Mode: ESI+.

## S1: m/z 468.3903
STRONG, over 20% | 89.0598, 133.0862, 177.1126, 283.1753 [C12H27O7+]
WEAK, up to 20% | 209.2197, 287.7906, 400.8791, 460.5486
Call: Ion C24H54NO7+, likely [M+NH4]+ of C24H50O7; structure open. Likely class: Organooxygen compounds. Confidence 0.88.
Candidates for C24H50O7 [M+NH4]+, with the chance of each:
- Hexaethylene glycol monododecyl ether, CCCCCCCCCCCCOCCOCCOCCOCCOCCOCCO 15%
- CCCCCCCCCCC(C)OCCOCCOCCOCCOCCOCCO (in silico) 5%
- CCCCCCCC(CCCC)OCCOCCOCCOCCOCCOCCO 4%
- not listed 76%

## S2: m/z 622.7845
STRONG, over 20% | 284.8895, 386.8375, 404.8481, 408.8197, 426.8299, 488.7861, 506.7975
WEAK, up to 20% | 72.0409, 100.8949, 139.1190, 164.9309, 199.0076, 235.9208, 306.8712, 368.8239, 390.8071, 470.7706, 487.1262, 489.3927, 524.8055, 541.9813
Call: Reads as inorganic or metal-containing ion. Confidence 0.80.

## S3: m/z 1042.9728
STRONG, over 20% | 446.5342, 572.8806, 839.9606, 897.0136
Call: Ion formula probably C67H128NO6+. Some main peaks are unassigned, so the spectrum may be mixed.

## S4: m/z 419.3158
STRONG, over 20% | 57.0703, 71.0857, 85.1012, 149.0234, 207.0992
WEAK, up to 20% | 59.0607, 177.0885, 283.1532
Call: Candidate ion formulas, none certain: C26H43O4+ 0.84. If C26H43O4+: main product ions: 149.0234 C8H5O3+, 85.1012 C6H13+, 71.0857 C5H11+, 57.0703 C4H9+. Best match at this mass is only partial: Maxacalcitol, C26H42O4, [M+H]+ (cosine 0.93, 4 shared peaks).

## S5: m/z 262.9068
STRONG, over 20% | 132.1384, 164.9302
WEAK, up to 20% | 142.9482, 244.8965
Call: Reads as inorganic or metal-containing ion. Confidence 0.80.

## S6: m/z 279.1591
STRONG, over 20% | 149.0235 [C8H5O3+]
WEAK, up to 20% | 57.0703, 180.9042, 205.0860
Call: Tentatively Dibutyl phthalate, CCCCOC(=O)c1ccccc1C(=O)OCCCC or a related isomer (C16H22O4, [M+H]+). Likely class: Benzene and substituted derivatives. Confidence 0.52.
Candidates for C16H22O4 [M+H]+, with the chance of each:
- Dibutyl phthalate, CCCCOC(=O)c1ccccc1C(=O)OCCCC 38%
- Octyl hydrogen phthalate, CCCCCCCCOC(=O)c1ccccc1C(=O)O 14%
- Diisobutyl phthalate, CC(C)COC(=O)c1ccccc1C(=O)OCC(C)C 8%
- Butyl isobutyl phthalate, CCCCOC(=O)c1ccccc1C(=O)OCC(C)C 6%
- not listed 34%

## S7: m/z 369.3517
STRONG, over 20% | 161.1329 [C12H17+], 213.1964, 369.3514 [precursor]
WEAK, up to 20% | 83.0854 [C6H11+], 95.0857 [C7H11+], 97.1012 [C7H13+], 109.1014 [C8H13+], 123.1174 [C9H15+], 128.1435, 133.1014 [C10H13+], 135.1167 [C10H15+], 147.1168 [C11H15+], 148.9958, 149.1324 [C11H17+], 158.1307, 175.1483 [C13H19+], 189.1645 [C14H21+], 201.1644 [C15H21+], 203.1795 [C15H23+], 215.1793 [C16H23+], 293.9172, 325.0851
Call: Tentatively Cholesterol, CC(C)CCCC(C)C1CCC2C3CC=C4CC(O)CCC4(C)C3CCC12C or a related isomer (C27H46O, [M+H-H2O]+). Likely class: Steroids and steroid derivatives. Confidence 0.63.
Candidates, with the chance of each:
- Cholesterol, CC(C)CCCC(C)C1CCC2C3CC=C4CC(O)CCC4(C)C3CCC12C as [M+H-H2O]+ 24%
- 5-beta-cholestan-3-beta,6-beta-diol, CC(C)CCCC(C)C1CCC2C3CC(O)C4CC(O)CCC4(C)C3CCC12C as [M+H-2H2O]+ 7%
- 5alpha-Hydroxycholesterol, CC(C)CCCC(C)C1CCC2C3CCC4(O)CC(O)CCC4(C)C3CCC12C as [M+H-2H2O]+ 5%
- CCCCCCC(C)C1CCC2C3CC=C4CC(O)CCC4(C)C3CCC12C as [M+H-H2O]+ 4%
- 5beta-cholestane-3alpha,7alpha-diol, CC(C)CCCC(C)C1CCC2C3C(O)CC4CC(O)CCC4(C)C3CCC12C as [M+H-2H2O]+ 4%
- not listed 56%

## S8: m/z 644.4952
STRONG, over 20% | 89.0598 [C4H9O2+], 133.0859 [C6H13O3+], 177.1128 [C8H17O4+], 459.2797 [C20H43O11+]
WEAK, up to 20% | 59.0496 [C3H7O+], 178.2184, 269.9989, 308.3596, 368.8227
Call: Ion C32H70NO11+, likely [M+NH4]+ of C32H66O11; structure open. Likely class: Organooxygen compounds. Confidence 0.87.
Candidates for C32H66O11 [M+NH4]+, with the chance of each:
- CCCCCCCCCCCCOCCOCCOCCOCCOCCOCCOCCOCCOCCOCCO 37%
- CC(C)CC(C)CC(CC(C)C)OCCOCCOCCOCCOCCOCCOCCOCCOCCOCCO 6%
- CCCCCCCCCCC(C)OCCOCCOCCOCCOCCOCCOCCOCCOCCOCCO (in silico) 4%
- not listed 53%

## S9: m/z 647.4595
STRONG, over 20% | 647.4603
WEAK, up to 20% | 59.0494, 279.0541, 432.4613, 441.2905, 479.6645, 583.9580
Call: [M+H]+ of C42H63O3P; best candidate, uncertain: Irgafos 168, CC(C)(C)c1ccc(OP(Oc2ccc(C(C)(C)C)cc2C(C)(C)C)Oc2ccc(C(C)(C)C)cc2C(C)(C)C)c(C(C)(C)C)c1.

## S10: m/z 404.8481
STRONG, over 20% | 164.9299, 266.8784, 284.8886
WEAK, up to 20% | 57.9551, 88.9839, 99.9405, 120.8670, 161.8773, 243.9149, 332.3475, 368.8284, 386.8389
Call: Reads as inorganic or metal-containing ion. Confidence 0.80.

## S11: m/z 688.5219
STRONG, over 20% | 89.0597 [C4H9O2+], 133.0862 [C6H13O3+]
WEAK, up to 20% | 97.1333, 147.1216, 177.1124 [C8H17O4+]
Call: Tentatively CCCCCCCCCCCCOCCOCCOCCOCCOCCOCCOCCOCCOCCOCCOCCO or a related isomer (C34H70O12, [M+NH4]+). Likely class: Organooxygen compounds. Confidence 0.69.
Candidates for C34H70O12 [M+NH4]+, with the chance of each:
- CCCCCCCCCCCCOCCOCCOCCOCCOCCOCCOCCOCCOCCOCCOCCO 69%
- not listed 31%

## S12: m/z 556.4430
STRONG, over 20% | 89.0598 [C4H9O2+], 133.0860 [C6H13O3+], 177.1121 [C8H17O4+], 371.2284 [C16H35O9+]
WEAK, up to 20% | 95.9370, 104.1376, 190.0972
Call: [M+NH4]+ of C28H58O9; probably Octaethylene glycol monododecyl ether, CCCCCCCCCCCCOCCOCCOCCOCCOCCOCCOCCOCCO or a near isomer. Likely class: Organooxygen compounds. Confidence 0.75.
Candidates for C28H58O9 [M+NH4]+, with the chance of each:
- Octaethylene glycol monododecyl ether, CCCCCCCCCCCCOCCOCCOCCOCCOCCOCCOCCOCCO 75%
- not listed 25%

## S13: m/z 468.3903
STRONG, over 20% | 89.0597, 133.0859, 177.1124, 283.1752 [C12H27O7+]
WEAK, up to 20% | 77.9990, 107.0697 [C4H11O3+], 163.8842, 197.2162, 433.1100
Call: Ion C24H54NO7+, likely [M+NH4]+ of C24H50O7; structure open. Likely class: Organooxygen compounds. Confidence 0.83.
Candidates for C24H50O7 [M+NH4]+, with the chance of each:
- Hexaethylene glycol monododecyl ether, CCCCCCCCCCCCOCCOCCOCCOCCOCCOCCO 38%
- CCCCCCCCCCC(C)OCCOCCOCCOCCOCCOCCO (in silico) 5%
- not listed 57%

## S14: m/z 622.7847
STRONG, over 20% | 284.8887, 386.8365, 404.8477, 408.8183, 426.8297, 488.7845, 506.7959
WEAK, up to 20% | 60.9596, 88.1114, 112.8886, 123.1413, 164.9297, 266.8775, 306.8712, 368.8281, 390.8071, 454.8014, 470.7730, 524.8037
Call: Reads as inorganic or metal-containing ion. Confidence 0.80.

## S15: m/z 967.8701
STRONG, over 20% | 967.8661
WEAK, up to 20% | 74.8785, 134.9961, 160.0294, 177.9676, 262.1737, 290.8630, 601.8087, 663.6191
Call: Ion formula C61H116NaO6+; adduct and structure open. Another ion of the same compound would help confirm this.

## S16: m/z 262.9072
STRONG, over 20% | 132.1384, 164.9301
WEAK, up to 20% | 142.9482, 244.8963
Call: Reads as inorganic or metal-containing ion. Confidence 0.80.

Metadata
Source: Homo sapiens
MS platform: Thermo Q Exactive Orbitrap
Sample metadata: strain: 22Rv1; extract: butanol-methanol 1:1; material: prostate cancer cells; genotype: wild type control; condition: 22rv1_CTL; chromatography: Reversed phase; Acquity CSH C18 (100 x 2.1mm, 1.7um)
Study: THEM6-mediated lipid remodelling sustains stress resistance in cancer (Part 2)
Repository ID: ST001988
